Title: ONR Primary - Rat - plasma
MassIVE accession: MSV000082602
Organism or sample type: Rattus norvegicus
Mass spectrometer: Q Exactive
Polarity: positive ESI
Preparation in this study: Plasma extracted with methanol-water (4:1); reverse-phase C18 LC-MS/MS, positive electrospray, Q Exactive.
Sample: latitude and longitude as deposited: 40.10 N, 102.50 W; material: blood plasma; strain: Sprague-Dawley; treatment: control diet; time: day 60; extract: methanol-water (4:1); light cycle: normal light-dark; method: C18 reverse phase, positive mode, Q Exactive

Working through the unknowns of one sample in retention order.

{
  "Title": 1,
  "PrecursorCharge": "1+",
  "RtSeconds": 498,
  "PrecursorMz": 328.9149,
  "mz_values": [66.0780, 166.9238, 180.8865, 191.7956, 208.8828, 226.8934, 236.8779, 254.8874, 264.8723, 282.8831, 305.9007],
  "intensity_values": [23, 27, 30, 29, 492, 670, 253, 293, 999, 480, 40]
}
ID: Likely inorganic or metal-containing ion. Confidence 0.80.

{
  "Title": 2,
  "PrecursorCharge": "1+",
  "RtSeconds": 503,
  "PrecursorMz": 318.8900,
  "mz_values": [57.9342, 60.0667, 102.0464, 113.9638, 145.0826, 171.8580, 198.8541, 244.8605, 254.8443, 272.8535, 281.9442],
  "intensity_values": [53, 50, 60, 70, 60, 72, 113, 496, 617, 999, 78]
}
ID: Likely inorganic or metal-containing ion. Confidence 0.80.

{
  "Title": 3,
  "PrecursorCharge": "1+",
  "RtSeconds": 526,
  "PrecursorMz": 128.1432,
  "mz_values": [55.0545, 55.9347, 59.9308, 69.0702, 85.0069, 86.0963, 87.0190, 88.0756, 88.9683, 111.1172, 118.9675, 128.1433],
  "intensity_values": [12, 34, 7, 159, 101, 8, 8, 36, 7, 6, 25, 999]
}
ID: Ion formula C8H18N+; adduct and structure open.

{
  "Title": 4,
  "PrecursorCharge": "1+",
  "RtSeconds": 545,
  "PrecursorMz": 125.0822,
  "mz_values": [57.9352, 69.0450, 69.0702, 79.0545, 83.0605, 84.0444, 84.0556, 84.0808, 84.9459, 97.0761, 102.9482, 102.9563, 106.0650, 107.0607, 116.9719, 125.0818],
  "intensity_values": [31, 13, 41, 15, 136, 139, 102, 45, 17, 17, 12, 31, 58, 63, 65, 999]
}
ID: Unassigned.

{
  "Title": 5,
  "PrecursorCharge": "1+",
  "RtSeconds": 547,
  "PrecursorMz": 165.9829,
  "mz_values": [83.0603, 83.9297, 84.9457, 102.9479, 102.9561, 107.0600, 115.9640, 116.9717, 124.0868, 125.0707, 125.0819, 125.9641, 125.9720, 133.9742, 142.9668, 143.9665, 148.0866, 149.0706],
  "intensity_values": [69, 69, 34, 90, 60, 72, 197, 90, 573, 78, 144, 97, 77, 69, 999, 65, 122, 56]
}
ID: Likely inorganic or metal-containing ion. This scan alone may not settle the call. Confidence 0.78.

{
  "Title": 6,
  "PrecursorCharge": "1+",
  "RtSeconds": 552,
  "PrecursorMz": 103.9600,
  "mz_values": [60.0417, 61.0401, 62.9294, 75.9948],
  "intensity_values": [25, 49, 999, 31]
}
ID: Likely inorganic or metal-containing ion. Confidence 0.80.

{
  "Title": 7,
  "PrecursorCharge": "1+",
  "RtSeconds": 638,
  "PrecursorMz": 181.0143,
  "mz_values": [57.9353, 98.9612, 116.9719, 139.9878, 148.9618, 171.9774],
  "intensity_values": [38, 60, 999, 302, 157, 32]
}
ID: Likely inorganic or metal-containing ion. Confidence 0.80.

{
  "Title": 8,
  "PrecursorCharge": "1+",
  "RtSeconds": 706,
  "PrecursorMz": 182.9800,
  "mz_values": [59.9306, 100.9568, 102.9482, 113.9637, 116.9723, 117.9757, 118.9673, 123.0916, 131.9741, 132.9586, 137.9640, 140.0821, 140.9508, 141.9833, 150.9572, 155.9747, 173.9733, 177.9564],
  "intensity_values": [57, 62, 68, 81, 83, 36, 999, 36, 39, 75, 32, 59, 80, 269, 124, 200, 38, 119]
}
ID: Likely inorganic or metal-containing ion. Confidence 0.80.

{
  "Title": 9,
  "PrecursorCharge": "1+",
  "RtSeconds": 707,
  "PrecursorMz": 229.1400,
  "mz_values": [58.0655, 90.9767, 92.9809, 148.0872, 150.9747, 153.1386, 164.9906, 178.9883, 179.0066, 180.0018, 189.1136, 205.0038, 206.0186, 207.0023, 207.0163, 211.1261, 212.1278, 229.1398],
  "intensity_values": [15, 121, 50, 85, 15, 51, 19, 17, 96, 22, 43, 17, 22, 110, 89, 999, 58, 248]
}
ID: No annotation.

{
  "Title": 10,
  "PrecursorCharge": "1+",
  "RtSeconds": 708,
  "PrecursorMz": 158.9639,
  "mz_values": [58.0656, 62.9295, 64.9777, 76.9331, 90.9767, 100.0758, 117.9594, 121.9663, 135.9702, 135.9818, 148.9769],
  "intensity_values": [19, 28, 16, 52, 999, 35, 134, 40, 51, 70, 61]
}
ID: Likely inorganic or metal-containing ion. Confidence 0.80.

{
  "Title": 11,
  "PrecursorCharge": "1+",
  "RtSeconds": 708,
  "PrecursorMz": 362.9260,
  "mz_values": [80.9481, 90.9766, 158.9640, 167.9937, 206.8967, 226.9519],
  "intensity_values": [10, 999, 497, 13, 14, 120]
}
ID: Probably not a sample metabolite as such: salt cluster ion, C5H5O10Na6+. Confidence 0.94.

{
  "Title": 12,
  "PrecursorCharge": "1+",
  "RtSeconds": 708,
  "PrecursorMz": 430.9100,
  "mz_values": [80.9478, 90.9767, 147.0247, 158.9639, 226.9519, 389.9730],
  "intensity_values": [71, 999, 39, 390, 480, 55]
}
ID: Likely inorganic or metal-containing ion. Confidence 0.80.

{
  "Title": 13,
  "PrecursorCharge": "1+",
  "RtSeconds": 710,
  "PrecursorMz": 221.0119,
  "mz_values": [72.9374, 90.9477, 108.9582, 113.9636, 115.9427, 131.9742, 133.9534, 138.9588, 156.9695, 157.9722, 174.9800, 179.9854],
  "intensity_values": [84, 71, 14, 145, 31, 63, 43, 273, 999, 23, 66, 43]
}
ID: Likely inorganic or metal-containing ion. Confidence 0.80.

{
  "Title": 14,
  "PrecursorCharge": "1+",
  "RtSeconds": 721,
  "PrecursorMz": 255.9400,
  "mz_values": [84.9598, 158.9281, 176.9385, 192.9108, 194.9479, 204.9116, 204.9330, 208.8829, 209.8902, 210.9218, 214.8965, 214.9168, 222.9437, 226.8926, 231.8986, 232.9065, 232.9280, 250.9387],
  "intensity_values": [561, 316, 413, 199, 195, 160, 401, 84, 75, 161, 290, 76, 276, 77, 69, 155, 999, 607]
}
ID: Likely inorganic or metal-containing ion. Confidence 0.80.

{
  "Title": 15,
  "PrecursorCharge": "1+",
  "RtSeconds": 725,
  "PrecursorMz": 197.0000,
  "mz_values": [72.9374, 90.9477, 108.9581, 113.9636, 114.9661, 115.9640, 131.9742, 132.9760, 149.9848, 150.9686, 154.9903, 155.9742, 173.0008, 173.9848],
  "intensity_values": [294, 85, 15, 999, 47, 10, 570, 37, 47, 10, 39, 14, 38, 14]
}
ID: Likely inorganic or metal-containing ion. Confidence 0.80.
